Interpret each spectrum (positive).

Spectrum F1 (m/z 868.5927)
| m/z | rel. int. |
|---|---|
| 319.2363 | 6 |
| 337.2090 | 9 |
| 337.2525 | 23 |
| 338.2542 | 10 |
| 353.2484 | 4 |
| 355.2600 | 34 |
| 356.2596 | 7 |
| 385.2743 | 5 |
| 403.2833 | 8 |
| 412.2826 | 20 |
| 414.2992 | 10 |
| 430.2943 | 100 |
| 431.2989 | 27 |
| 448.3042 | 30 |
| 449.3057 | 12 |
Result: Ion formula C50H84NaO10+; adduct and structure open. The selected precursor is its M+1 isotope peak. Observed at 336 s.

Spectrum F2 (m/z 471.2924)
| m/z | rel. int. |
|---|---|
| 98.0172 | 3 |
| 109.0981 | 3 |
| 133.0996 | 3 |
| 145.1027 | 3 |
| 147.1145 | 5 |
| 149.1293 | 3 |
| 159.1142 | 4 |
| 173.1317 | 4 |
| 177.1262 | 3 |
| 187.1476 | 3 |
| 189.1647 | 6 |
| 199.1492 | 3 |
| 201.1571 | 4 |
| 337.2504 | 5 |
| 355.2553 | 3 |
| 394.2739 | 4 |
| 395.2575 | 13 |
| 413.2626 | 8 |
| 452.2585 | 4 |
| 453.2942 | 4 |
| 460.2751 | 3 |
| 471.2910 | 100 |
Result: No annotation. Observed at 324 s.

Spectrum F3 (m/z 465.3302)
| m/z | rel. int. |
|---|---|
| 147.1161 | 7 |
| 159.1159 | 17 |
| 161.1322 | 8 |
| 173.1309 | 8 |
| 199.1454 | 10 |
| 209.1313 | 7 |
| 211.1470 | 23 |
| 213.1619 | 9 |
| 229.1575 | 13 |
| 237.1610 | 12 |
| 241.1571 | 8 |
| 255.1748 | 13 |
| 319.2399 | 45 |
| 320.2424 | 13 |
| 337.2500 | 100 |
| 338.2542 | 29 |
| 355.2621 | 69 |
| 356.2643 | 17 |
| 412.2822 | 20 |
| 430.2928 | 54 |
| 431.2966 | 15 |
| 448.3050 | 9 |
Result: [M+NH4]+ of C26H41NO5; a weak lead is 7-oxo-glycolithocholate, CC(CCC(=O)NCC(=O)O)C1CCC2C3C(=O)CC4CC(O)CCC4(C)C3CCC12C or something close to it. Observed at 320 s.
Ranked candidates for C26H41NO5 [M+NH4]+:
7-oxo-glycolithocholate, CC(CCC(=O)NCC(=O)O)C1CCC2C3C(=O)CC4CC(O)CCC4(C)C3CCC12C 0.34
something else 0.66
Fragment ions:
147.1161: C11H15+
159.1159: C12H15+
161.1322: C12H17+
173.1309: C13H17+
199.1454: C15H19+
209.1313: C16H17+
211.1470: C16H19+
213.1619: C16H21+
229.1575: C16H21O+
237.1610: C18H21+
241.1571: C17H21O+
255.1748: C18H23O+
319.2399: C24H31+
355.2621: C24H35O2+
412.2822: C26H38NO3+
430.2928: C26H40NO4+
448.3050: C26H42NO5+

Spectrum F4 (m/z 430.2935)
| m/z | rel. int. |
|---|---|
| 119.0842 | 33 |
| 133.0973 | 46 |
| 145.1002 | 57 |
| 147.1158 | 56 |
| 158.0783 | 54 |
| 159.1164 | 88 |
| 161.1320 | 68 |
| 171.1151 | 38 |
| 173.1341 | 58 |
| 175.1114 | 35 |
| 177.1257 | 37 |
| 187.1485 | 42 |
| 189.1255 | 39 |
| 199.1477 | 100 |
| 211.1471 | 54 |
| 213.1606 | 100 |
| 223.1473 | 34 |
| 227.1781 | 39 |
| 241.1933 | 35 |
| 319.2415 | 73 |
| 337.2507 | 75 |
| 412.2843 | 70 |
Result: Tentatively glycohyocholic acid, CC(CCC(=O)NCC(=O)O)C1CCC2C3C(O)C(O)C4CC(O)CCC4(C)C3CCC12C (C26H43NO6, [M+H-2H2O]+). Likely class: Steroids and steroid derivatives. Observed at 224 s.
Ranked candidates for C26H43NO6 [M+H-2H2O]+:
glycohyocholic acid, CC(CCC(=O)NCC(=O)O)C1CCC2C3C(O)C(O)C4CC(O)CCC4(C)C3CCC12C 0.56
something else 0.44
Fragment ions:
119.0842: C9H11+
145.1002: C11H13+
147.1158: C11H15+
159.1164: C12H15+
161.1320: C12H17+
171.1151: C13H15+
175.1114: C12H15O+
177.1257: C12H17O+
187.1485: C14H19+
189.1255: C13H17O+
199.1477: C15H19+
211.1471: C16H19+
213.1606: C16H21+
223.1473: C17H19+
227.1781: C17H23+
241.1933: C18H25+
319.2415: C24H31+
337.2507: C24H33O+
412.2843: C26H38NO3+

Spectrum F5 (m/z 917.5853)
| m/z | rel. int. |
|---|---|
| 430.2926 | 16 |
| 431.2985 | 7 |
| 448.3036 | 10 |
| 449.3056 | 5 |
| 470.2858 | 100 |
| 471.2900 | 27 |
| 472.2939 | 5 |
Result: Ion formula probably C52H82N2NaO10+. Observed at 333 s.

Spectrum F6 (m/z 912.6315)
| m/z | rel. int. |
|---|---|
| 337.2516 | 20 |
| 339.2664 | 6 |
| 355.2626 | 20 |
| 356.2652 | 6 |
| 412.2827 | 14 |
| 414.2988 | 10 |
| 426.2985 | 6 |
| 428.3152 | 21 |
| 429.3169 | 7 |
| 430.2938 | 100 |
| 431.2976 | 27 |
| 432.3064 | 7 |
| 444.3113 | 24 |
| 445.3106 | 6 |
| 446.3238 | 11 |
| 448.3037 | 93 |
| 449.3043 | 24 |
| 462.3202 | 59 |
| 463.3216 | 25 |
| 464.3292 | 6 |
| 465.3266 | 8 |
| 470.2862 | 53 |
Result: Tentatively 7-oxo-glycolithocholate, CC(CCC(=O)NCC(=O)O)C1CCC2C3C(=O)CC4CC(O)CCC4(C)C3CCC12C (C26H41NO5, [2M+NH4]+). Likely class: Steroids and steroid derivatives. This ion alone may not settle the call. Observed at 327 s.
Fragment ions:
337.2516: C24H33O+
339.2664: C24H35O+
355.2626: C24H35O2+
412.2827: C26H38NO3+
414.2988: C26H40NO3+
426.2985: C27H40NO3+
428.3152: C27H42NO3+
430.2938: C26H40NO4+
462.3202: C27H44NO5+

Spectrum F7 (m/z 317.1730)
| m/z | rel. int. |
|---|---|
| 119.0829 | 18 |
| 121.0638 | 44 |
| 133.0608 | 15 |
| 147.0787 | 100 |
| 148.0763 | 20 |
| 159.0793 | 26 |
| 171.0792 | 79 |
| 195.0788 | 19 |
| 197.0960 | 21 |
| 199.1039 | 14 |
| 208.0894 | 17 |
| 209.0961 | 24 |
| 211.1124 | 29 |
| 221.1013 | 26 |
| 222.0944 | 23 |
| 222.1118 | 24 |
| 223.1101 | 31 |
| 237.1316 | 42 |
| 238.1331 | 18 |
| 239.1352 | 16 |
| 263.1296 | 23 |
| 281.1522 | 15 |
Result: Likely formula C19H24O4 ([M+H]+, ion C19H25O4+). Observed at 195 s.

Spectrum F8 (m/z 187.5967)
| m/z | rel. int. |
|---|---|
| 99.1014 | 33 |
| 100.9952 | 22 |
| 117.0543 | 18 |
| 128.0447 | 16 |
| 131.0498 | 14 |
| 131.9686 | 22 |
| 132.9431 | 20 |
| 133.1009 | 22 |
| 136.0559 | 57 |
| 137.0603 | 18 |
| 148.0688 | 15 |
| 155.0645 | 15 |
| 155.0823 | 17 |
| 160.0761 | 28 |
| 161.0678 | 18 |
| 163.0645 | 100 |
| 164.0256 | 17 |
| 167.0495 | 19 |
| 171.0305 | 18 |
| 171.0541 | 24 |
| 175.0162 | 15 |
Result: No annotation. Observed at 194 s.

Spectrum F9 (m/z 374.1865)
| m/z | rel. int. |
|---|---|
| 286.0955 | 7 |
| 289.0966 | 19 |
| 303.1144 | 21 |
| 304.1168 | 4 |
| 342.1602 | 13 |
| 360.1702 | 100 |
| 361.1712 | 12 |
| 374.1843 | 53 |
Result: Ion formula probably C20H25FN3O3+. Observed at 195 s.
Fragment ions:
286.0955: C15H13FN3O2+
289.0966: C15H14FN2O3+
303.1144: C16H16FN2O3+
342.1602: C19H21FN3O2+
360.1702: C19H23FN3O3+
374.1843: C20H25FN3O3+ precursor

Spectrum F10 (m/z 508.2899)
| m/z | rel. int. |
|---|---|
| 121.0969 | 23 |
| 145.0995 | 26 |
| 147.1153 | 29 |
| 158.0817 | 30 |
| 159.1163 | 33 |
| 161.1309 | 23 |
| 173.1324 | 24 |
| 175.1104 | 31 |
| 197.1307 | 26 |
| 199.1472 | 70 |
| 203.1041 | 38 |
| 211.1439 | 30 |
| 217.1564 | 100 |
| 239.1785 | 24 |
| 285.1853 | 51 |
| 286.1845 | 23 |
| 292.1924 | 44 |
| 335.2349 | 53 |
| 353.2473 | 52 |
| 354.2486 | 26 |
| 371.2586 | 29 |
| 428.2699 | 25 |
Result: Ion formula probably C27H42NO8+. Observed at 269 s.
Fragment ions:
145.0995: C11H13+
147.1153: C11H15+
158.0817: C7H12NO3+
159.1163: C12H15+
161.1309: C12H17+
173.1324: C13H17+
175.1104: C12H15O+
197.1307: C15H17+
199.1472: C15H19+
203.1041: C13H15O2+
217.1564: C15H21O+
239.1785: C18H23+
285.1853: C19H25O2+
335.2349: C24H31O+
353.2473: C24H33O2+
354.2486: C16H36NO7+
371.2586: C24H35O3+

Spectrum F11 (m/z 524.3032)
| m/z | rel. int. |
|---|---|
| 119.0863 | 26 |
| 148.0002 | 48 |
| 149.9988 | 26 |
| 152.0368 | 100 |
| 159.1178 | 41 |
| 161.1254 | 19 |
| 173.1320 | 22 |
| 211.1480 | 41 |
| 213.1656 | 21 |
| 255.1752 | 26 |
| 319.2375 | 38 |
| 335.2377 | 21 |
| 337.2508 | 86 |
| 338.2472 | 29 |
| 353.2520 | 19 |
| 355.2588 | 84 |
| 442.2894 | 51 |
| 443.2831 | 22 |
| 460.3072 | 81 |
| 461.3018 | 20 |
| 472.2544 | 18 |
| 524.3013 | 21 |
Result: Formula candidates: C28H46NO6S+ (91% of fragment height). Fragments with one fitting formula: 173.1320 C13H17+. Observed at 270 s.

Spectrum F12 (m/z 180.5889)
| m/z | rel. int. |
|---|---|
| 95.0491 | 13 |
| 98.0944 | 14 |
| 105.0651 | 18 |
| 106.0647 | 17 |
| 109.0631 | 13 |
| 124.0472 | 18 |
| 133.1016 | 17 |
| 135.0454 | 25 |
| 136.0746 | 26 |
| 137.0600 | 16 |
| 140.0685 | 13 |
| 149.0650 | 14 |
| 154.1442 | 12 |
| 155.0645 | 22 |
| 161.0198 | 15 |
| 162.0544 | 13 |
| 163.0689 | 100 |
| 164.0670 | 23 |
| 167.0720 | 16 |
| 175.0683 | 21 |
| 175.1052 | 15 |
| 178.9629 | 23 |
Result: Not annotated. Observed at 211 s.

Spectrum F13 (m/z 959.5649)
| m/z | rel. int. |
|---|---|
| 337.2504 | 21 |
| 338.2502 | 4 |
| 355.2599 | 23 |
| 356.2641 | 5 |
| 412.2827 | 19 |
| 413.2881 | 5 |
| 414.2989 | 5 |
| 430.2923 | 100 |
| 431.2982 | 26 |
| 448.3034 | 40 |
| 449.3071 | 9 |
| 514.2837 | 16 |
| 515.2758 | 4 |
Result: Ion formula probably C52H85KN2NaO10+. This ion alone may not settle the call. Observed at 283 s.
Fragment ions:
338.2502: C16H36NO6+
514.2837: C35H41KN+

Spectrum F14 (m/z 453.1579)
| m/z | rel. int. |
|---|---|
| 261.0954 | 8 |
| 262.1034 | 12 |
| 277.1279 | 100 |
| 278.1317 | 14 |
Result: Likely formula C19H24N4O9 ([M+H]+, ion C19H25N4O9+). Observed at 26 s.
Fragment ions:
277.1279: C13H17N4O3+

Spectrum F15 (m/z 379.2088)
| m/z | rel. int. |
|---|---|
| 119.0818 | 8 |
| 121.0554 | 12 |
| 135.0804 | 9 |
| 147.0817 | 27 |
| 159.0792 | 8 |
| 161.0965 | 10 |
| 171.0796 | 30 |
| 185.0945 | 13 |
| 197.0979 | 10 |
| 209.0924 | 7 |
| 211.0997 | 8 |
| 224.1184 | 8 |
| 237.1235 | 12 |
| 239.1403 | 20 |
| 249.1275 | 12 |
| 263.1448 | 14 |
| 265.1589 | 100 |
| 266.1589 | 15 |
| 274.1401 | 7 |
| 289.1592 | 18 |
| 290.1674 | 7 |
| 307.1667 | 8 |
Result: Ion formula probably C21H31O6+. Observed at 193 s.
Ranked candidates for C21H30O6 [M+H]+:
6beta-hydroxy-20beta-dihydro-prednisolone, CC12C=CC(=O)C=C1C(O)CC1C2C(O)CC2(C)C1CCC2(O)C(O)CO 0.27
CC12CCC(=O)C=C1CC(O)C1C2C(O)CC2(C)C1CCC2(O)C(=O)CO 0.12
CC12C=CC(=O)C=C1CCC1C2C(O)CC2(C)C1CC(O)C2(O)C(O)CO 0.08
something else 0.53
Fragment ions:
135.0804: C9H11O+
159.0792: C11H11O+
161.0965: C11H13O+
171.0796: C12H11O+
185.0945: C13H13O+
249.1275: C18H17O+
265.1589: C19H21O+
289.1592: C21H21O+
307.1667: C21H23O2+

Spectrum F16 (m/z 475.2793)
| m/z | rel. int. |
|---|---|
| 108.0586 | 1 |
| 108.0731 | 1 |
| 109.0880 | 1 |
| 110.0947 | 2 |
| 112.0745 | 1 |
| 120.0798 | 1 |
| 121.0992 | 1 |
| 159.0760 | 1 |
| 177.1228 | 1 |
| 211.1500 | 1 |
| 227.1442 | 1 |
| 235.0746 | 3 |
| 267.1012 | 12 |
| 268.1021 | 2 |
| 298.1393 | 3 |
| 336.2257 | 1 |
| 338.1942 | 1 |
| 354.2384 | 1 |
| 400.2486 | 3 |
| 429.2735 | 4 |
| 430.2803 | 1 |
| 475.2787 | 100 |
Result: Precursor loses CH2O2 to 429.2735, C2H5NO2 to 400.2486. Observed at 180 s.

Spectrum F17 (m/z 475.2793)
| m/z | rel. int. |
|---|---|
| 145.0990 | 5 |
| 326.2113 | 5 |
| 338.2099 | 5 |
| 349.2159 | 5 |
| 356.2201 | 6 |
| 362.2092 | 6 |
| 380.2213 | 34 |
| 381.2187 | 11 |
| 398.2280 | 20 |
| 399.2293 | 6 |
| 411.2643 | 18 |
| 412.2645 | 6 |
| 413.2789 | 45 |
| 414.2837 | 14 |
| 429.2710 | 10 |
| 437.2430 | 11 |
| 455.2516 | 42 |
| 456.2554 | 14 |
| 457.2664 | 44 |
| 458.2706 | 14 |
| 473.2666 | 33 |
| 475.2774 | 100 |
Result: Formula candidates: C26H39N2O6+ (95% of fragment height). If right, neutral C26H38N2O6, [M+H]+. If C26H39N2O6+: peaks explained: 457.2664 C26H37N2O5+, 429.2710 C25H37N2O4+, 413.2789 C25H37N2O3+, 411.2643 C25H35N2O3+, 398.2280 C24H32NO4+, 381.2187 C23H29N2O3+, 380.2213 C24H30NO3+, 362.2092 C24H28NO2+, 356.2201 C22H30NO3+, 349.2159 C24H29O2+, 338.2099 C22H28NO2+, 326.2113 C21H28NO2+, 145.0990 C11H13+. Precursor loses H2O to 457.2664, CH2O2 to 429.2710, CH2O2 + H2O to 411.2643. Observed at 229 s.

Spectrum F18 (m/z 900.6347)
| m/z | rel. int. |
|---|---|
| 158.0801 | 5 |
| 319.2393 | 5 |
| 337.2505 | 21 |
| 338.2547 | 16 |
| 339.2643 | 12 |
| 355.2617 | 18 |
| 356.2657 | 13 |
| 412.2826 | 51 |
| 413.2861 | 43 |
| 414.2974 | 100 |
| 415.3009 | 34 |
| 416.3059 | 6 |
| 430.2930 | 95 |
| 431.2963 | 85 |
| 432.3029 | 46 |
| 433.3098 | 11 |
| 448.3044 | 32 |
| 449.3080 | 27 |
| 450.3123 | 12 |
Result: Ion formula C52H87N2O10+; adduct and structure open. The selected precursor is its M+1 isotope peak. Observed at 305 s.

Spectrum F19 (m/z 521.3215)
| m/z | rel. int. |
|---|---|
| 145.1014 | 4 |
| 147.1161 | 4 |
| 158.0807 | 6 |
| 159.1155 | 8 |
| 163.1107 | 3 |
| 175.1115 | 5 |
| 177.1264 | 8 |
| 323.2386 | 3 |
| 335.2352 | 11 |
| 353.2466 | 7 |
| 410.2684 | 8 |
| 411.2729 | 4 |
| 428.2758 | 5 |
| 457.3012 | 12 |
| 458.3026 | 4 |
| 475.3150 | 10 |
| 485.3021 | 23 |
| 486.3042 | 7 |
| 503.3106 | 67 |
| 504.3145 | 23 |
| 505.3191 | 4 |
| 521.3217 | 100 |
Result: Formula candidates: C28H45N2O7+ (91% of fragment height). If C28H45N2O7+: fragment formulas: 503.3106 C28H43N2O6+, 485.3021 C28H41N2O5+, 475.3150 C27H43N2O5+, 457.3012 C27H41N2O4+, 428.2758 C26H38NO4+, 410.2684 C26H36NO3+, 353.2466 C24H33O2+, 323.2386 C16H35O6+, 177.1264 C12H17O+, 175.1115 C12H15O+, 163.1107 C11H15O+, 159.1155 C12H15+, 158.0807 C7H12NO3+, 147.1161 C11H15+, 145.1014 C11H13+. Precursor loses H2O to 503.3106, 2 H2O to 485.3021, CH2O2 to 475.3150, CH2O2 + H2O to 457.3012. Observed at 224 s.

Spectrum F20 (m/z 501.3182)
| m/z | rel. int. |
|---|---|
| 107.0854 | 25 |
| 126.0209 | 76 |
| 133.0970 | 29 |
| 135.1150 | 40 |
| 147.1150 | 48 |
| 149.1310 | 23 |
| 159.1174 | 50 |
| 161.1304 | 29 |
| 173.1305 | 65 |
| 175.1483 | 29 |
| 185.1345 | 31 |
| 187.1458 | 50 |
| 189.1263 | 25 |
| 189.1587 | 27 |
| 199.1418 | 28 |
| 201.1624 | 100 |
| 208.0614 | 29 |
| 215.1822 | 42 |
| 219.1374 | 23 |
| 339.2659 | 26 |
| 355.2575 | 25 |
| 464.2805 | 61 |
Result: Likely formula C30H44O6 ([M+H]+, ion C30H45O6+). This scan alone may not settle the call. Observed at 280 s.
Fragment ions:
107.0854: C8H11+
135.1150: C10H15+
147.1150: C11H15+
149.1310: C11H17+
159.1174: C12H15+
161.1304: C12H17+
173.1305: C13H17+
175.1483: C13H19+
187.1458: C14H19+
189.1263: C13H17O+
201.1624: C15H21+
219.1374: C14H19O2+
339.2659: C24H35O+

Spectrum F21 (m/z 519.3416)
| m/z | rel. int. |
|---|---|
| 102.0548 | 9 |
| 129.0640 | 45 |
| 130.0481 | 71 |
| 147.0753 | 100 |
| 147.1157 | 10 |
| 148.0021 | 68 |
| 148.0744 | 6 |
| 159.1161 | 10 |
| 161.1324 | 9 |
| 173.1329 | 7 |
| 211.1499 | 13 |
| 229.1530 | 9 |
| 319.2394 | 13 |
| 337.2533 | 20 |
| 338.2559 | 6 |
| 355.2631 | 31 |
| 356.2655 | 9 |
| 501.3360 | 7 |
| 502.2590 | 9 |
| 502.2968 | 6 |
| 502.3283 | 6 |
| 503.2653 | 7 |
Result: [M+H]+ of C29H46N2O6; a weak lead is 7-oxoglutaminolithocholic acid, CC(CCC(=O)NC(CCC(N)=O)C(=O)O)C1CCC2C3C(=O)CC4CC(O)CCC4(C)C3CCC12C or something close to it. Observed at 269 s.
Fragment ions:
102.0548: C4H8NO2+
129.0640: C5H9N2O2+
130.0481: C5H8NO3+
147.0753: C5H11N2O3+
147.1157: C11H15+
148.0744: C9H10NO+
159.1161: C12H15+
161.1324: C12H17+
173.1329: C13H17+
229.1530: C11H21N2O3+
319.2394: C19H31N2O2+
337.2533: C24H33O+
355.2631: C24H35O2+

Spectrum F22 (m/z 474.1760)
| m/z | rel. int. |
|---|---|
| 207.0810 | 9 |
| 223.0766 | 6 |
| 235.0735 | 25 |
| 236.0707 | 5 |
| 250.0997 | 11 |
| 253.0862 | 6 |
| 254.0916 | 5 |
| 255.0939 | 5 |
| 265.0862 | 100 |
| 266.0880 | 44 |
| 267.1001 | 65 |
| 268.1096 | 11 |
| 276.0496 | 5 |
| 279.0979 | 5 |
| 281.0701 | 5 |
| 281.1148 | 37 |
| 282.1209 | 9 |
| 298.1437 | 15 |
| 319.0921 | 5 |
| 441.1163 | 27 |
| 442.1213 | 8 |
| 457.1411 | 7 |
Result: Formula candidates: C24H28NO9+ (87% of fragment height). Precursor loses C6H8O6 to 298.1437. Observed at 189 s.

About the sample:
Source given for the study: animalia
Instrument: maXis
Preparation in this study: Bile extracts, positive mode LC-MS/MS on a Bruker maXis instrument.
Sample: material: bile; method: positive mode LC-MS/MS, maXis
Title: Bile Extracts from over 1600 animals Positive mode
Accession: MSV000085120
